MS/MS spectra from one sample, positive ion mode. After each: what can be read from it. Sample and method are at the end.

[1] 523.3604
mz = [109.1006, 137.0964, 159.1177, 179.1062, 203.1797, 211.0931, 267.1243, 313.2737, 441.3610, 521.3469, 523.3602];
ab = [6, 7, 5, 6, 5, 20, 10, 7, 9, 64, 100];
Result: Ion formula probably C28H52NaO7+. Retention 547 s.

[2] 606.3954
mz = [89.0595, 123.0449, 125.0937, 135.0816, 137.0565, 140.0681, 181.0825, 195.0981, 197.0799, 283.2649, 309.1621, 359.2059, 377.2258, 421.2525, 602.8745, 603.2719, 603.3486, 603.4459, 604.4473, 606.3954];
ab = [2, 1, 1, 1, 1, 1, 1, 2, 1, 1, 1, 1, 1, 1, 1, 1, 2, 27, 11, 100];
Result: Small ions: 123.0449 C7H7O2+, 89.0595 C4H9O2+. Formula: undetermined. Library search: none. Retention 538 s.

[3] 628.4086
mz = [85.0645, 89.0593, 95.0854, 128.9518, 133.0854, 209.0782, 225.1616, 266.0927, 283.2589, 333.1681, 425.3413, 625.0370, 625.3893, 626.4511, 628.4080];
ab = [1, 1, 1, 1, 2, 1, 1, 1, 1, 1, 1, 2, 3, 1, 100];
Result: Ion formula probably C30H62NO10S+. A better scan would help confirm this. Retention 536 s.

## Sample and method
Species: Homo sapiens
Instrument: maXis
Preparation in this study: C18 reversed-phase UPLC coupled to Bruker Daltonics maXis Impact QTOF mass spectrometer.
Study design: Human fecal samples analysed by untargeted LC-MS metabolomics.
Sample: material: feces; method: C18 reversed-phase UPLC, Bruker maXis Impact QTOF
Project: ONR - Human- QTOF
Repository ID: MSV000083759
